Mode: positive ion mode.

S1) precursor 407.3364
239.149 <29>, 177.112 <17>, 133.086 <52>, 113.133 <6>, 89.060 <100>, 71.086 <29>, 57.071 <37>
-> Likely Laureth-5, CCCCCCCCCCCCOCCOCCOCCOCCOCCO or a close isomer (C22H46O6, [M+H]+). Class: Organooxygen compounds.
Chance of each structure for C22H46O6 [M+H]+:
- Laureth-5, CCCCCCCCCCCCOCCOCCOCCOCCOCCO 86%
- something else 14%
Fragment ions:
- 239.149 C10H23O6+
- 113.133 C8H17+
- 71.086 C5H11+
- 57.071 C4H9+

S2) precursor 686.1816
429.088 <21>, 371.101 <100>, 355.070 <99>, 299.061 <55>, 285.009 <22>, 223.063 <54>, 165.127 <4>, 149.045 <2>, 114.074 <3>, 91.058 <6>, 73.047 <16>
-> Reads as siloxane background ion.

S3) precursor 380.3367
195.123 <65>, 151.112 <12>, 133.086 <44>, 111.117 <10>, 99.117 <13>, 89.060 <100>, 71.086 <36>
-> Tentatively 3,6,9,12-Tetraoxatetracosan-1-ol, CCCCCCCCCCCCOCCOCCOCCOCCO or a related isomer (C20H42O5, [M+NH4]+). Class: Organooxygen compounds.
Chance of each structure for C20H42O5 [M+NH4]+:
- 3,6,9,12-Tetraoxatetracosan-1-ol, CCCCCCCCCCCCOCCOCCOCCOCCO 67%
- 2-[2-[2-(2-dodecan-2-yloxyethoxy)ethoxy]ethoxy]ethanol, CCCCCCCCCCC(C)OCCOCCOCCOCCO 9%
- 2-[2-[2-(2-dodecan-3-yloxyethoxy)ethoxy]ethoxy]ethanol, CCCCCCCCCC(CC)OCCOCCOCCOCCO 6%
- something else 18%
Fragment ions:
- 195.123 C8H19O5+
- 151.112 C10H15O+
- 111.117 C8H15+
- 99.117 C7H15+
- 71.086 C5H11+

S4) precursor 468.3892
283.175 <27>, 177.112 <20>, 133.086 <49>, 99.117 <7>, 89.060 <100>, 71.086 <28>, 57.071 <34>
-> Tentatively Hexaethylene glycol monododecyl ether, CCCCCCCCCCCCOCCOCCOCCOCCOCCOCCO or a related isomer (C24H50O7, [M+NH4]+). Class: Organooxygen compounds.
Chance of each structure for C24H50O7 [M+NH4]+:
- Hexaethylene glycol monododecyl ether, CCCCCCCCCCCCOCCOCCOCCOCCOCCOCCO 55%
- something else 45%
Fragment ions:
- 283.175 C12H27O7+
- 99.117 C7H15+
- 71.086 C5H11+
- 57.071 C4H9+

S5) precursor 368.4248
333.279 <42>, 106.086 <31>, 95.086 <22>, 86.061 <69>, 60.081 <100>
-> Best ion formula, uncertain: C25H54N+. Some main peaks are unassigned, so the spectrum may be mixed.

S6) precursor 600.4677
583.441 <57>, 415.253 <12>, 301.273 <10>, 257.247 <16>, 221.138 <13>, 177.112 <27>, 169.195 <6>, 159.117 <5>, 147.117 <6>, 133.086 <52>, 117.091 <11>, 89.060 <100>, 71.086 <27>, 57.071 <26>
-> Likely Polidocanol, CCCCCCCCCCCCOCCOCCOCCOCCOCCOCCOCCOCCOCCO or a close isomer (C30H62O10, [M+NH4]+). Class: Organooxygen compounds.
Chance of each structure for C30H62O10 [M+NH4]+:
- Polidocanol, CCCCCCCCCCCCOCCOCCOCCOCCOCCOCCOCCOCCOCCO 89%
- something else 11%
Fragment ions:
- 583.441 C30H63O10+
- 415.253 C18H39O10+
- 301.273 C18H37O3+
- 257.247 C16H33O2+
- 221.138 C10H21O5+
- 177.112 C8H17O4+
- 169.195 C12H25+
- 159.117 C12H15+
- 147.117 C11H15+
- 117.091 C6H13O2+
- 89.060 C4H9O2+
- 71.086 C5H11+
- 57.071 C4H9+

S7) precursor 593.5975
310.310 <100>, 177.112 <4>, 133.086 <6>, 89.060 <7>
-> Tentatively CCCCCCCCCCCCCCCCCC(=O)NCCNC(=O)CCCCCCCCCCCCCCCCC or a related isomer (C38H76N2O2, [M+H]+).
Chance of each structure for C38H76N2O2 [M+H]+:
- CCCCCCCCCCCCCCCCCC(=O)NCCNC(=O)CCCCCCCCCCCCCCCCC 55%
- CC(C)CCCCCCCCCCCCCCC(=O)NCCNC(=O)CCCCCCCCCCCCCCC(C)C 16%
- something else 29%
Fragment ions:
- 310.310 C20H40NO+

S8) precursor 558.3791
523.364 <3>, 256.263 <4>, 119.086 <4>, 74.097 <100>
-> Best ion formula, uncertain: C33H52NO6+.
Fragment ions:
- 119.086 C9H11+
- 74.097 C4H12N+
